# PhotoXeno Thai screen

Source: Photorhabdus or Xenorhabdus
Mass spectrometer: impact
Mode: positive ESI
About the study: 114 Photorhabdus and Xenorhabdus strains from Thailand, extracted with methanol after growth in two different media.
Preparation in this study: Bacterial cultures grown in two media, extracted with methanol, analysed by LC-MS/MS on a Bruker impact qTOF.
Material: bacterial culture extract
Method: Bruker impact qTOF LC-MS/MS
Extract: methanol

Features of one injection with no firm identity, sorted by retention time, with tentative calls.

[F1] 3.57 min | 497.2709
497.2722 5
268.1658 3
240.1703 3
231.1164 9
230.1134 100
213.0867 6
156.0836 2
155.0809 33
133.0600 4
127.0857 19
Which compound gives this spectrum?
Tentatively CCC(C)C(NC(=O)C1CCCN1C(=O)CN)C(=O)N1CCCC1C(=O)NC(CC(N)=O)C(=O)O or a related isomer (C22H36N6O7, [M+H]+). Likely class: Polypeptides.
Peak formulas, by exact mass: 127.0857: C6H11N2O+; 133.0600: C4H9N2O3+; 155.0809: C7H11N2O2+; 497.2722: precursor
Ranked candidates for C22H36N6O7 [M+H]+: CCC(C)C(NC(=O)C1CCCN1C(=O)CN)C(=O)N1CCCC1C(=O)NC(CC(N)=O)C(=O)O: 30%; CC(C)CC(NC(=O)C1CCCN1C(=O)CN)C(=O)N1CCCC1C(=O)NC(CC(N)=O)C(=O)O (in silico): 10%; other: 60%

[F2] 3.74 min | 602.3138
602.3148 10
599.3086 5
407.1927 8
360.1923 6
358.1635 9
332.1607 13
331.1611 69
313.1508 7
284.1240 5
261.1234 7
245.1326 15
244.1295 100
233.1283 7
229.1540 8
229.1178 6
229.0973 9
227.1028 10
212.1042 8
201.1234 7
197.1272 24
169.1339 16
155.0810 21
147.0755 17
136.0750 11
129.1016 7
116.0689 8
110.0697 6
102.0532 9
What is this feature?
Fragments with one fitting formula: 116.0689 C5H10NO2+, 102.0532 C4H8NO2+. No formula scored well. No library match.

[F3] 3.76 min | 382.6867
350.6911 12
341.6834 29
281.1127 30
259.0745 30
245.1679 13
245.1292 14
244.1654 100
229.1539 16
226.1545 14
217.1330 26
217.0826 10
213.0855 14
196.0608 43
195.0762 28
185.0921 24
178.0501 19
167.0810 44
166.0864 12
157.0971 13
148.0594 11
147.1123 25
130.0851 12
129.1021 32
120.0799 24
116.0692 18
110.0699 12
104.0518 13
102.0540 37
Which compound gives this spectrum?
Fragments with one fitting formula: 116.0692 C5H10NO2+, 102.0540 C4H8NO2+. No formula scored well. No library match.

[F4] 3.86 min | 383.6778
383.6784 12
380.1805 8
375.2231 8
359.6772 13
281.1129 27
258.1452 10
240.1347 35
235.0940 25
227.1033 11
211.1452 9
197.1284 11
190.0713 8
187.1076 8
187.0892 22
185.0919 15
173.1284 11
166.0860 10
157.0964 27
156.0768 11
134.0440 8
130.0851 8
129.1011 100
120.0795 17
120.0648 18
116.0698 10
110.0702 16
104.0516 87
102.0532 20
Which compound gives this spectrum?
Fragments with one fitting formula: 116.0698 C5H10NO2+, 102.0532 C4H8NO2+. No formula scored well. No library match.

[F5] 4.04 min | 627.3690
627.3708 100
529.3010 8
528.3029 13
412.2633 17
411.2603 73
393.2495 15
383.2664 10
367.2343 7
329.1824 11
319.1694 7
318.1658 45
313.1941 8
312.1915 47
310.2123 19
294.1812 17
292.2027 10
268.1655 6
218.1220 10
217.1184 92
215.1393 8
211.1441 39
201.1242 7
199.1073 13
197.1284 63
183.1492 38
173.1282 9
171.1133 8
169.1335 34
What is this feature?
Tentatively CCC(C)C(NC(=O)C1CCCN1C(=O)C(N)C(C)C)C(=O)NC(C(=O)N1CCCC1C(=O)NC(C(=O)O)C(C)O)C(C)O or a related isomer (C29H50N6O9, [M+H]+).
Peak formulas, by exact mass: 169.1335: C9H17N2O+; 171.1133: C8H15N2O2+; 173.1282: C8H17N2O2+; 183.1492: C10H19N2O+; 197.1284: C10H17N2O2+; 199.1073: C9H15N2O3+; 367.2343: C18H31N4O4+; 528.3029: C24H42N5O8+ (C5H9NO lost); 529.3010: C28H41N4O6+ (CH10N2O3 lost); 627.3708: precursor
Ranked candidates for C29H50N6O9 [M+H]+: CCC(C)C(NC(=O)C1CCCN1C(=O)C(N)C(C)C)C(=O)NC(C(=O)N1CCCC1C(=O)NC(C(=O)O)C(C)O)C(C)O: 38%; CC(C)CC(NC(=O)C1CCCN1C(=O)C(N)C(C)C)C(=O)NC(C(=O)N1CCCC1C(=O)NC(C(=O)O)C(C)O)C(C)O (in silico): 4%; other: 58%

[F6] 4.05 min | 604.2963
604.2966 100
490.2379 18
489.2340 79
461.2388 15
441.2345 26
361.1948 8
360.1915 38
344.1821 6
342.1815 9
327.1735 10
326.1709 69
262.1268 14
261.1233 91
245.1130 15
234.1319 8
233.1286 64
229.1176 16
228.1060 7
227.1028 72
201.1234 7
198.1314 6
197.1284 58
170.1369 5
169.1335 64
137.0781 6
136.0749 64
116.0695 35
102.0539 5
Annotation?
Likely beta-casochemotide-1, CC(C)C(NC(=O)C1CCCN1C(=O)C(N)Cc1ccc(O)cc1)C(=O)NC(CCC(=O)O)C(=O)N1CCCC1C(=O)O or a close isomer (C29H41N5O9, [M+H]+).
Peak formulas, by exact mass: 102.0539: C4H8NO2+; 116.0695: C5H10NO2+; 136.0749: C8H10NO+; 169.1335: C9H17N2O+; 197.1284: C10H17N2O2+; 201.1234: C9H17N2O3+; 229.1176: C10H17N2O4+; 489.2340: C24H33N4O7+; 604.2966: precursor
Ranked candidates for C29H41N5O9 [M+H]+: beta-casochemotide-1, CC(C)C(NC(=O)C1CCCN1C(=O)C(N)Cc1ccc(O)cc1)C(=O)NC(CCC(=O)O)C(=O)N1CCCC1C(=O)O: 74%; other: 26%

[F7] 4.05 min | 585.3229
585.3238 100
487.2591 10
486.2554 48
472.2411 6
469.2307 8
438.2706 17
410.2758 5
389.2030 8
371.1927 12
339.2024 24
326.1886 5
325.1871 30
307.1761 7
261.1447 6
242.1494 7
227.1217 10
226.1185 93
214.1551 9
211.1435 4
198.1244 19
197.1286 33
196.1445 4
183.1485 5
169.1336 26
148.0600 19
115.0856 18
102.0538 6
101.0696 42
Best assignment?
Tentatively CC(C)CC(NC(=O)C(CCC(N)=O)NC(=O)C1CCCN1C(=O)C(N)C(C)C)C(=O)NC(CCC(=O)O)C(=O)O or a related isomer (C26H44N6O9, [M+H]+).
Peak formulas, by exact mass: 101.0696: C4H9N2O+; 102.0538: C4H8NO2+; 115.0856: C5H11N2O+; 169.1336: C9H17N2O+; 183.1485: C10H19N2O+; 197.1286: C10H17N2O2+; 211.1435: C11H19N2O2+; 371.1927: C16H27N4O6+; 469.2307: C21H33N4O8+; 486.2554: C21H36N5O8+ (C5H9NO lost); 585.3238: precursor
Ranked candidates for C26H44N6O9 [M+H]+: CC(C)CC(NC(=O)C(CCC(N)=O)NC(=O)C1CCCN1C(=O)C(N)C(C)C)C(=O)NC(CCC(=O)O)C(=O)O: 22%; CCC(C)C(NC(=O)C(CCC(N)=O)NC(=O)C1CCCN1C(=O)C(N)C(C)C)C(=O)NC(CCC(=O)O)C(=O)O (in silico): 4%; other: 74%

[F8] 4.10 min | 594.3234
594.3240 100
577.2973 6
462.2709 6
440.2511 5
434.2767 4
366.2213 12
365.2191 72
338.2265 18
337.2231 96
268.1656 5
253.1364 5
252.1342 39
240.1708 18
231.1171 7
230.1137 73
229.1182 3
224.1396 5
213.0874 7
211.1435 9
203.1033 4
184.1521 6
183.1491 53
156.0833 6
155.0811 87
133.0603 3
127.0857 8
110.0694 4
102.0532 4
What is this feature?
Tentatively CCC(C)C(NC(=O)C1CCCN1C(=O)CNC(=O)C1CCCN1)C(=O)N1CCCC1C(=O)NC(CC(N)=O)C(=O)O or a related isomer (C27H43N7O8, [M+H]+).
Peak formulas, by exact mass: 110.0694: C5H8N3+; 127.0857: C6H11N2O+; 155.0811: C7H11N2O2+; 183.1491: C10H19N2O+; 211.1435: C11H19N2O2+; 462.2709: C23H36N5O5+; 577.2973: C27H41N6O8+ (NH3 lost); 594.3240: precursor
Ranked candidates for C27H43N7O8 [M+H]+: CCC(C)C(NC(=O)C1CCCN1C(=O)CNC(=O)C1CCCN1)C(=O)N1CCCC1C(=O)NC(CC(N)=O)C(=O)O: 68%; CC(C)CC(NC(=O)C1CCCN1C(=O)CNC(=O)C1CCCN1)C(=O)N1CCCC1C(=O)NC(CC(N)=O)C(=O)O (in silico): 4%; other: 28%
